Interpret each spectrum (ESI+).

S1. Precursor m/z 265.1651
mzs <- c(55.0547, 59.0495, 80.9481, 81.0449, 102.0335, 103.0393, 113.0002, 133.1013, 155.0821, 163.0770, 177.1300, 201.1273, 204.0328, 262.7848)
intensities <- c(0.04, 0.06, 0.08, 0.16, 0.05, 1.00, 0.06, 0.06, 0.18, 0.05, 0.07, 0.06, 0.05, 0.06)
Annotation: Likely formula C12H24O6 ([M+H]+, ion C12H25O6+). Eluted at 10.4 min.
Assigned peaks: 133.1013: C10H13+; 103.0393: C4H7O3+; 59.0495: C3H7O+; 55.0547: C4H7+

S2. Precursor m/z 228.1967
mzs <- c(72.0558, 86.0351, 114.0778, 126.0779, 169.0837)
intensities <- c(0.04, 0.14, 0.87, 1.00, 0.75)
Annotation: Tentative composition C13H26NO2+. This scan alone may not settle the call. Some main peaks are unassigned, so the spectrum may be mixed. Eluted at 10.5 min.

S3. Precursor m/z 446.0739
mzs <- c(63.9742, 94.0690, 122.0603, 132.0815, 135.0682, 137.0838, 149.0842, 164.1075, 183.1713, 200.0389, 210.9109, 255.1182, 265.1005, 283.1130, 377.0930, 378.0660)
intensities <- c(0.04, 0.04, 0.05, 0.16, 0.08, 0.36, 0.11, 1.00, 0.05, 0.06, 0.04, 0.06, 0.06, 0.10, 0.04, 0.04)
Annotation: By mass alone: 164.1075 C10H14NO+, 132.0815 C9H10N+. Ranked ion formulas (unconfirmed): C24H17ClN3O2S+ (75% of fragment height). Eluted at 10.5 min.

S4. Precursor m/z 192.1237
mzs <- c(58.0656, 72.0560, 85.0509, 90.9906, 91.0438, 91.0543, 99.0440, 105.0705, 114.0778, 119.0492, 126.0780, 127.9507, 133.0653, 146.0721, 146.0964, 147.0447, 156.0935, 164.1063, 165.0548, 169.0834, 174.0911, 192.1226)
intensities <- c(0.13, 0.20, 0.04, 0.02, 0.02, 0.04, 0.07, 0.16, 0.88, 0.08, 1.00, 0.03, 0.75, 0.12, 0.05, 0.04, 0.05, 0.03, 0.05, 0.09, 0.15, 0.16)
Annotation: Tentative composition C8H18NO4+. The call may need more than this one scan. Some main peaks are unassigned, so the spectrum may be mixed. Eluted at 10.4 min.

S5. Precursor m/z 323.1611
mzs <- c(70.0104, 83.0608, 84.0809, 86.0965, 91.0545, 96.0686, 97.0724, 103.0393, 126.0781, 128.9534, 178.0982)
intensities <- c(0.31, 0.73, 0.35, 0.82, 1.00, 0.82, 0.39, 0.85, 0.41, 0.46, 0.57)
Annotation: Likely formula C16H22N2O5 ([M+H]+, ion C16H23N2O5+). This scan alone may not settle the call. Eluted at 10.4 min.
Assigned peaks: 103.0393: C4H7O3+; 91.0545: C7H7+; 86.0965: C5H12N+; 84.0809: C5H10N+; 83.0608: C4H7N2+

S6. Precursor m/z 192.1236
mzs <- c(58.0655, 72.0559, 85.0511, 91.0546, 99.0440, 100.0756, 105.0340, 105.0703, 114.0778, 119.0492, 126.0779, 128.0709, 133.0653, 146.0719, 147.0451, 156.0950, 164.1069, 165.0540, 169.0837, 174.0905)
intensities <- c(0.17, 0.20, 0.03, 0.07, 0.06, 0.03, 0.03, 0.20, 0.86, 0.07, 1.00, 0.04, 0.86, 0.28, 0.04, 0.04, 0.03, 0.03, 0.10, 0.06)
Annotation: Tentative composition C8H18NO4+. The call may need more than this one scan. Some main peaks are unassigned, so the spectrum may be mixed. Eluted at 10.4 min.

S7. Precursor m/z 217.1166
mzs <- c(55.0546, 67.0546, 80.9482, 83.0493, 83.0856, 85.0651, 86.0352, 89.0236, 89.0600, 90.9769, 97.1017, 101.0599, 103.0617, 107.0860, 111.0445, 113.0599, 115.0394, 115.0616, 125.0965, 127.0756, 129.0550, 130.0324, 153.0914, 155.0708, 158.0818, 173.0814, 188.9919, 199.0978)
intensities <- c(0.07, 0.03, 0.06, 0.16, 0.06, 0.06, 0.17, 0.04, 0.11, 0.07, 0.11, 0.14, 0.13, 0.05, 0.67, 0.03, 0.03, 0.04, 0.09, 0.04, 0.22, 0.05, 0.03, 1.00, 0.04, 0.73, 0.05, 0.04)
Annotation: By mass alone: 101.0599 C5H9O2+, 89.0600 C4H9O2+, 83.0856 C6H11+, 83.0493 C5H7O+. Eluted at 10.5 min.

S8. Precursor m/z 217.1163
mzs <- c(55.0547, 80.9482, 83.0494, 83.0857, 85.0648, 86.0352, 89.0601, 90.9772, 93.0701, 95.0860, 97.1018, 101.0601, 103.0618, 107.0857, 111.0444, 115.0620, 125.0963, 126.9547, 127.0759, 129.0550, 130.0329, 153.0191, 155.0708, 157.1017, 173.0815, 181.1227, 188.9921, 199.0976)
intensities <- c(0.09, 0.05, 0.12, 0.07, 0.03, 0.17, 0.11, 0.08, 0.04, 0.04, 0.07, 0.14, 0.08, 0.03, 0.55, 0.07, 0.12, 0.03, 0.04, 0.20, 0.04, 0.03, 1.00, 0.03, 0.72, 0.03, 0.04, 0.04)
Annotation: By mass alone: 89.0601 C4H9O2+. Eluted at 10.5 min.

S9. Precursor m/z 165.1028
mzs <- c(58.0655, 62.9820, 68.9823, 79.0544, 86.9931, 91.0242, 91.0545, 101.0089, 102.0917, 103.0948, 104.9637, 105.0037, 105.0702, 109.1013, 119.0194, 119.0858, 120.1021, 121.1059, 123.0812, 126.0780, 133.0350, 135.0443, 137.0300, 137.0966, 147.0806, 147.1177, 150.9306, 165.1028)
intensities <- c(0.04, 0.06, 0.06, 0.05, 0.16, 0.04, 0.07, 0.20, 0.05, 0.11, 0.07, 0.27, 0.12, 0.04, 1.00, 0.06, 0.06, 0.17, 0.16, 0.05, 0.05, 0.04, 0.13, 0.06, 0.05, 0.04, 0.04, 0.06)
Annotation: Tentative composition C9H13N2O+. The call may need more than this one scan. Some main peaks are unassigned, so the spectrum may be mixed. Eluted at 10.8 min.

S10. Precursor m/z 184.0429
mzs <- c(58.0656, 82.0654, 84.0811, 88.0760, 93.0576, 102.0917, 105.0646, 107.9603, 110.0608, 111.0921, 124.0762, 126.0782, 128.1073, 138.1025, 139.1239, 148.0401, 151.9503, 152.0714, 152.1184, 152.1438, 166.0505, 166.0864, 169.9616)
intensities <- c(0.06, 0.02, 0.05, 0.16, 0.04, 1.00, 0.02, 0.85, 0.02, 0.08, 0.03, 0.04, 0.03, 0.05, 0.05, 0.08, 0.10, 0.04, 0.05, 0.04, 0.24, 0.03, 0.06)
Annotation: By mass alone: 58.0656 C3H8N+. Eluted at 10.4 min.

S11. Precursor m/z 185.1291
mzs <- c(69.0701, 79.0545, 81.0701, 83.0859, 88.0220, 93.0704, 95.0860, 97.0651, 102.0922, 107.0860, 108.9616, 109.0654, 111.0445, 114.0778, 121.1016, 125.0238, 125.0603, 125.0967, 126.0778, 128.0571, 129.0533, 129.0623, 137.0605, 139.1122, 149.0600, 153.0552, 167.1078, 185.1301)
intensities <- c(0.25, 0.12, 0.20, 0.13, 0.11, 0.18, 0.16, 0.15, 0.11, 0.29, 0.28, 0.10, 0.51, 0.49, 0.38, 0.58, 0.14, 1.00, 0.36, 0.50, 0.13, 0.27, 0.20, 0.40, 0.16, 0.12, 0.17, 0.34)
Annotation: Tentative composition C9H17N2O2+. The call may need more than this one scan. Eluted at 10.5 min.

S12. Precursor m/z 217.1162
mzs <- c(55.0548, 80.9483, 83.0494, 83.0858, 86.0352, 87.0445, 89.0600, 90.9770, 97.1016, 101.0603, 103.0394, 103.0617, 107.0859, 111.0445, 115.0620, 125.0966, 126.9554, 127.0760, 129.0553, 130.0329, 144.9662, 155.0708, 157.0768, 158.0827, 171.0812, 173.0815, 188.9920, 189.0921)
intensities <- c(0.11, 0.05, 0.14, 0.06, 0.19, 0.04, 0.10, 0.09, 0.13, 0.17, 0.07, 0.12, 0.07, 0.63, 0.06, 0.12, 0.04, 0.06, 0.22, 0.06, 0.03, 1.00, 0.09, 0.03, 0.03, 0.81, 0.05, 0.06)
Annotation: By mass alone: 89.0600 C4H9O2+. Eluted at 10.4 min.

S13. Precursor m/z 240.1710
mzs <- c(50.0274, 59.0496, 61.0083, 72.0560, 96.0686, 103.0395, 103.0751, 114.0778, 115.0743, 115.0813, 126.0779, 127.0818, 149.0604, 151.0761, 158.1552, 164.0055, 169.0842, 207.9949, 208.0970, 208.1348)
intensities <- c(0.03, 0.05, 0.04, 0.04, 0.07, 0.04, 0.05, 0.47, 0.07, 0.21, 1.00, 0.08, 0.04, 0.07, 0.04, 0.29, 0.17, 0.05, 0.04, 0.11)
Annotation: Tentative composition C12H22N3O2+. This scan alone may not settle the call. Eluted at 10.4 min.

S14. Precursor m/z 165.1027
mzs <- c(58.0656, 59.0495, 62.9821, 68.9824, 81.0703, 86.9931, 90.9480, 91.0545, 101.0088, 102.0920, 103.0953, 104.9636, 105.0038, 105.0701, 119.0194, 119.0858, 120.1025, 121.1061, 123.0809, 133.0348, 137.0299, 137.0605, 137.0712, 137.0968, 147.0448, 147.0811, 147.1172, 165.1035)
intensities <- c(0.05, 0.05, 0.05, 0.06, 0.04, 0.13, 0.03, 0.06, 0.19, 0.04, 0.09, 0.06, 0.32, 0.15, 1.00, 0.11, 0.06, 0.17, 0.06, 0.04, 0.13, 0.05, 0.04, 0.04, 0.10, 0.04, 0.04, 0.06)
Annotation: Tentative composition C9H13N2O+. The call may need more than this one scan. Some main peaks are unassigned, so the spectrum may be mixed. Eluted at 10.8 min.

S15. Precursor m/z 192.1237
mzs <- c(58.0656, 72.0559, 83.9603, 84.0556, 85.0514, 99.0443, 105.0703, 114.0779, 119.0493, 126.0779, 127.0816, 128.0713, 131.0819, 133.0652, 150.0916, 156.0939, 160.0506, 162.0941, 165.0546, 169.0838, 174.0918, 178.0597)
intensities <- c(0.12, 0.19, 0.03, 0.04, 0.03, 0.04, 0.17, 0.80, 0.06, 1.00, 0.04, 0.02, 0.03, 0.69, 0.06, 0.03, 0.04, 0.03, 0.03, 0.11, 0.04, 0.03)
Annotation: Tentative composition C8H18NO4+. The call may need more than this one scan. Some main peaks are unassigned, so the spectrum may be mixed. Eluted at 10.5 min.

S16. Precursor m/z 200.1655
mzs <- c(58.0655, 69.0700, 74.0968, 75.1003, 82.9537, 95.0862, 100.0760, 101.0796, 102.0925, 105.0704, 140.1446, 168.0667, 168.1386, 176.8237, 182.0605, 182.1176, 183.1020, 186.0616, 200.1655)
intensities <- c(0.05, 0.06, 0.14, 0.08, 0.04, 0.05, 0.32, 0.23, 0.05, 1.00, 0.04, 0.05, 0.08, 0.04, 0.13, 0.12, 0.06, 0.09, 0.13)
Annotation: Tentative composition C11H22NO2+. Eluted at 10.4 min.
Assigned peaks: 200.1655: precursor; 168.1386: C10H18NO+; 140.1446: C9H18N+; 105.0704: C8H9+; 102.0925: C5H12NO+; 100.0760: C5H10NO+; 95.0862: C7H11+; 74.0968: C4H12N+; 69.0700: C5H9+; 58.0655: C3H8N+

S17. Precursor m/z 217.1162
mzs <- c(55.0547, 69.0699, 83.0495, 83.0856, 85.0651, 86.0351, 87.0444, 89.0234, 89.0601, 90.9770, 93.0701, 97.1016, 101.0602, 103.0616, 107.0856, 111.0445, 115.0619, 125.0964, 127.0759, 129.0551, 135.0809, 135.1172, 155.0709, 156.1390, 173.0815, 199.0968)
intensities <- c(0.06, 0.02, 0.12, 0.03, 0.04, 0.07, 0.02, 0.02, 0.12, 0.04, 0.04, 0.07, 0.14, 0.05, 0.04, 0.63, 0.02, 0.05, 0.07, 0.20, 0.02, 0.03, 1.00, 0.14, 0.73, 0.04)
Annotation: By mass alone: 89.0601 C4H9O2+. Eluted at 10.7 min.

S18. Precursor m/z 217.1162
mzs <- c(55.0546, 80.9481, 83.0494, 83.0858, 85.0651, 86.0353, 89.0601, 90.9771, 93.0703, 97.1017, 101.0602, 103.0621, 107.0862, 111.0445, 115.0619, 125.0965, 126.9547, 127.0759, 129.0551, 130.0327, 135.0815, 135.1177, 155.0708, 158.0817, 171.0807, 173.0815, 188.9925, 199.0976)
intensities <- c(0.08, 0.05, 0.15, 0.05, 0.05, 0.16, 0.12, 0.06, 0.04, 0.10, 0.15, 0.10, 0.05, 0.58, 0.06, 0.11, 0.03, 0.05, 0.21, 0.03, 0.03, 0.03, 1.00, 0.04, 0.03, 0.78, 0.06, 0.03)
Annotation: By mass alone: 89.0601 C4H9O2+. Eluted at 10.6 min.

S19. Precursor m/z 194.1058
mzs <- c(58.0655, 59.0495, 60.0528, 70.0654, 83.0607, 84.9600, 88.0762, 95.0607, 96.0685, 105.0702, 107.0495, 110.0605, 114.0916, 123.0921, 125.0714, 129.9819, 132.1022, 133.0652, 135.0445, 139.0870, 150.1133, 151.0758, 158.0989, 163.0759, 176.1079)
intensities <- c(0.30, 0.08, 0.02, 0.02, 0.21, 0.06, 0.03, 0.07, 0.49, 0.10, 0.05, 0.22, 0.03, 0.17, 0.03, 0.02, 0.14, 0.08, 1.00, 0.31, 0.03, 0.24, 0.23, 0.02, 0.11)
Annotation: By mass alone: 151.0758 C9H11O2+, 139.0870 C7H11N2O+, 123.0921 C7H11N2+, 95.0607 C5H7N2+, 83.0607 C4H7N2+, 59.0495 C3H7O+, 58.0655 C3H8N+. Eluted at 10.4 min.

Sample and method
Mass spectrometer: Q Exactive
Preparation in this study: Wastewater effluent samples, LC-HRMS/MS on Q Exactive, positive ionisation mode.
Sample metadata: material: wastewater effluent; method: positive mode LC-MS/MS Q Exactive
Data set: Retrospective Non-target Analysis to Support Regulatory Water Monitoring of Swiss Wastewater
